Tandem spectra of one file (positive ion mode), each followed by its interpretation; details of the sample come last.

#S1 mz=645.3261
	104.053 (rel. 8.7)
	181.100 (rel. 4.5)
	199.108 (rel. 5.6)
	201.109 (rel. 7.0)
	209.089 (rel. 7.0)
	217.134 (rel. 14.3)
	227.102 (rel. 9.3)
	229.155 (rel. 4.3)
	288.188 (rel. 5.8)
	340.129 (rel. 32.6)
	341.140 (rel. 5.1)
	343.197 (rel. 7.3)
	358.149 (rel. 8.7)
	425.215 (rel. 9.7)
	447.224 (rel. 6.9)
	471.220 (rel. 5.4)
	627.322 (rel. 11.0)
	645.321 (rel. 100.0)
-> Best ion formula, uncertain: C28H49N6O9S+. Elutes at 2.9 min.
Chance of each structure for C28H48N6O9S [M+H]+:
  CCC(C)C(NC(=O)C(CCSC)NC(=O)C1CCCN1C(=O)C(N)CCC(=O)O)C(=O)NCC(=O)NC(C(=O)O)C(C)C: 38%
  something else: 62%
Peak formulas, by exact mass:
  104.053 C4H10NS+
  199.108 C9H15N2O3+
  201.109 C6H13N6O2+
  217.134 C13H17N2O+
  229.155 C11H21N2O3+
  627.322 C28H47N6O8S+ (loss of H2O)
  645.321 precursor

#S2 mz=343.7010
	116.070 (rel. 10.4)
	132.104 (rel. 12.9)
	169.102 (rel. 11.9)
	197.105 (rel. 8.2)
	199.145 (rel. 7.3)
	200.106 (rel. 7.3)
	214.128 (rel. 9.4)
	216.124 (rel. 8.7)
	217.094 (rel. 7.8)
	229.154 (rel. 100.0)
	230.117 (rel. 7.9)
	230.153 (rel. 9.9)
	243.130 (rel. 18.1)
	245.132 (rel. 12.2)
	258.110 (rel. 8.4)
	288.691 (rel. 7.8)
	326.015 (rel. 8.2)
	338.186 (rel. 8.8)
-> By mass alone: 116.070 C5H10NO2+. Elutes at 3.0 min.

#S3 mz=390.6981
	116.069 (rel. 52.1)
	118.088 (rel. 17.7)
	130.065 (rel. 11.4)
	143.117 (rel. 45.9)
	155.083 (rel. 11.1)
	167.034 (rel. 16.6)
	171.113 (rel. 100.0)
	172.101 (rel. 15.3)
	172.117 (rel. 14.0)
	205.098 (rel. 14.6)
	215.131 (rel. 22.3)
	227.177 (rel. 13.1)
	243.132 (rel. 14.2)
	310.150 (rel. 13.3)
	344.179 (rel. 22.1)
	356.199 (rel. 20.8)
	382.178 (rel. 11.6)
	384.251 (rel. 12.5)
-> By mass alone: 118.088 C5H12NO2+, 116.069 C5H10NO2+. Elutes at 3.2 min.

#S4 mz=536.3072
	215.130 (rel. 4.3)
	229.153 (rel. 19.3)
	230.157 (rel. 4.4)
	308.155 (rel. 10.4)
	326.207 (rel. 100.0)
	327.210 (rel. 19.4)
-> Best ion formula, uncertain: C26H42N5O7+. Elutes at 3.5 min.
Peak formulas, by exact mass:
  229.153 C11H21N2O3+
  308.155 C10H22N5O6+

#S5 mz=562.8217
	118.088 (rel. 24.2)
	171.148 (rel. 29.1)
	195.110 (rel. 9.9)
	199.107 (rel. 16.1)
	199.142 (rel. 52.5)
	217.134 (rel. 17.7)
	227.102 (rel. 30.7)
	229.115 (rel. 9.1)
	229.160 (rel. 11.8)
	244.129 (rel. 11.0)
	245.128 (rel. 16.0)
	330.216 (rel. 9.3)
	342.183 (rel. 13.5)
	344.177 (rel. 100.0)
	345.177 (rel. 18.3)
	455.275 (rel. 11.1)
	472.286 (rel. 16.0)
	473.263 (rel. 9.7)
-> By mass alone: 118.088 C5H12NO2+. Elutes at 3.6 min.

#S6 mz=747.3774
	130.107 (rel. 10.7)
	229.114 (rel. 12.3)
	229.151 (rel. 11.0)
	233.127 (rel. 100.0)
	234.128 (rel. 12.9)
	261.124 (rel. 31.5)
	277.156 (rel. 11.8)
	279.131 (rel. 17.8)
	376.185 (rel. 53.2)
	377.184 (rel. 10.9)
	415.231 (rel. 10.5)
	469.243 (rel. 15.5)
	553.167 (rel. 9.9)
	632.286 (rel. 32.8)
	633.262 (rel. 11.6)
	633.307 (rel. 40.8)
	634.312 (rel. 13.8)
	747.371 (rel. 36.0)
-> No confident match or formula. Elutes at 3.7 min.

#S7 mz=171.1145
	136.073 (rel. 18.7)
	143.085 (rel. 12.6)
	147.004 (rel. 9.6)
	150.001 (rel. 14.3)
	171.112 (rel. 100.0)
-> Best ion formula, uncertain: C8H15N2O2+. Another ion of the same compound would help confirm this. Elutes at 3.8 min.

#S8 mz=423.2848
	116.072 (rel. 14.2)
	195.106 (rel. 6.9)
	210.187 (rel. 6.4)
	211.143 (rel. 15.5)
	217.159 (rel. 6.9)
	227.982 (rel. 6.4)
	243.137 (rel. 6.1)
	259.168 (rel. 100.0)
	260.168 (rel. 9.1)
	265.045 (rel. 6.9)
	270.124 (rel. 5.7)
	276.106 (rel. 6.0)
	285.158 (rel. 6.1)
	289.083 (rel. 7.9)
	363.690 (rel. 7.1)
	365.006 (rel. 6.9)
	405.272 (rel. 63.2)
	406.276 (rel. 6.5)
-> Losses from the precursor: H2O to 405.272. By mass alone: 116.072 C5H10NO2+. Elutes at 3.8 min.

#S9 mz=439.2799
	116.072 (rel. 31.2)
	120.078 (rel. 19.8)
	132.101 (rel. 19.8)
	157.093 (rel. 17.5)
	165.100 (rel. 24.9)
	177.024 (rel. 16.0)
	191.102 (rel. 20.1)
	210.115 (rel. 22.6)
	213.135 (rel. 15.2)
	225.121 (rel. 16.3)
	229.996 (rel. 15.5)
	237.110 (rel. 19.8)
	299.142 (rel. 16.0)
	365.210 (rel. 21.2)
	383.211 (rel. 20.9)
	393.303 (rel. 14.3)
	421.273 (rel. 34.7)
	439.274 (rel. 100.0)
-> Losses from the precursor: H2O to 421.273. By mass alone: 116.072 C5H10NO2+. Elutes at 3.9 min.

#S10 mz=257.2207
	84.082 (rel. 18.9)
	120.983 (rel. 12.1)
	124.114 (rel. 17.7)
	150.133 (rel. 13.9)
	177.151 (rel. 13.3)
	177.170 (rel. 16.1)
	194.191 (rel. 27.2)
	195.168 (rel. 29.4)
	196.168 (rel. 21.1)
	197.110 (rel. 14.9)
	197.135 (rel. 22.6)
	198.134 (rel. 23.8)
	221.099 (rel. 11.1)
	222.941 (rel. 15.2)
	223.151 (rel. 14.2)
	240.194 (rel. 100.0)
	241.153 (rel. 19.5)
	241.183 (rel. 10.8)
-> Losses from the precursor: NH3 to 240.194. Candidate ion formulas, none certain: C14H29N2O2+, score 0.75. Top candidate: [M+H]+ of C14H28N2O2. If C14H29N2O2+: main product ions: 240.194 C14H26NO2+, 196.168 C12H22NO+, 194.191 C13H24N+, 84.082 C5H10N+. Elutes at 3.9 min.

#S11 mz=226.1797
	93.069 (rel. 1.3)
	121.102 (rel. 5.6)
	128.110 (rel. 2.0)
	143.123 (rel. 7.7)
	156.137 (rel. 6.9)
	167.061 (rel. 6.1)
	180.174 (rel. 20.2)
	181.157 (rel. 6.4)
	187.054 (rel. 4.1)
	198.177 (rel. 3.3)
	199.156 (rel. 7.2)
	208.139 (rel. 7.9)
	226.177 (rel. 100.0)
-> Best ion formula, uncertain: C13H24NO2+. Elutes at 4.1 min.
Peak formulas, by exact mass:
  93.069 C7H9+
  121.102 C9H13+
  156.137 C9H18NO+ (loss of C4H6O)
  180.174 C12H22N+ (loss of CH2O2)
  181.157 C12H21O+ (loss of CH3NO)
  226.177 precursor

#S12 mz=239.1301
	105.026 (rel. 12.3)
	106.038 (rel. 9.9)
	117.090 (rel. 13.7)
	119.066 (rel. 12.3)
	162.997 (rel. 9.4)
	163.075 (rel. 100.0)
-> Likely formula C13H18O4 ([M+H]+, ion C13H19O4+). This scan alone may not settle the call. Elutes at 4.1 min.
Chance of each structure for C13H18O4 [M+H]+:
  1-(2-hydroxypropoxy)propan-2-yl benzoate, CC(O)COCC(C)OC(=O)c1ccccc1: 29%
  3-(3-hydroxypropoxy)propyl benzoate, O=C(OCCCOCCCO)c1ccccc1: 10%
  2-(2-hydroxypropoxy)propyl benzoate, CC(O)COC(C)COC(=O)c1ccccc1: 5%
  1-(1-hydroxypropan-2-yloxy)propan-2-yl benzoate, CC(CO)OCC(C)OC(=O)c1ccccc1: 5%
  2-(1-hydroxypropan-2-yloxy)propyl benzoate, CC(CO)OC(C)COC(=O)c1ccccc1: 3%
  something else: 48%
Peak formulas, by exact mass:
  117.090 C6H13O2+
  163.075 C10H11O2+ (loss of C3H8O2)

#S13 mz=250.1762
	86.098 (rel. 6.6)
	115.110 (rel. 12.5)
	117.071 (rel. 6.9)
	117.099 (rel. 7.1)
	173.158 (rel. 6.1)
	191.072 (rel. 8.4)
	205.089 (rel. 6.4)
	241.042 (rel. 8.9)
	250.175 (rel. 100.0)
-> Composition C13H25NNaO2+; not identified further. Another ion of the same compound would help confirm this. Elutes at 4.4 min.

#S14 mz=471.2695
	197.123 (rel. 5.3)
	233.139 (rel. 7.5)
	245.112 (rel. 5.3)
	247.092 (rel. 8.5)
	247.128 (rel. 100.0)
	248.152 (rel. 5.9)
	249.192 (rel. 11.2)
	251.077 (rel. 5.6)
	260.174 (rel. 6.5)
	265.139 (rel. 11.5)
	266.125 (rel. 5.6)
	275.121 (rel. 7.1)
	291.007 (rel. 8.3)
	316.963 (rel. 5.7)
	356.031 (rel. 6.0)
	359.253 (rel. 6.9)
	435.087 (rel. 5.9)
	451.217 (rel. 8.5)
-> Candidate ion formulas, none certain: C23H39N2O8+, score 0.08. Elutes at 5.0 min.

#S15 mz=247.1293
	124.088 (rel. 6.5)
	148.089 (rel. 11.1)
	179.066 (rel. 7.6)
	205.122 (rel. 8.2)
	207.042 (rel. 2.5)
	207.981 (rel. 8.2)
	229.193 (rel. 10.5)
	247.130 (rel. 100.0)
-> Best ion formula, uncertain: C11H23N2S2+. Another ion of the same compound would help confirm this. Elutes at 5.0 min.

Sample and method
MS platform: maXis
Study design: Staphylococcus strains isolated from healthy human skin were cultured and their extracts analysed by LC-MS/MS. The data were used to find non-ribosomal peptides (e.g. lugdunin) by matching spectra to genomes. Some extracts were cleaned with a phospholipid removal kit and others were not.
Sample metadata: run type: blank
Title: Staphylococcus healthy skin isolates
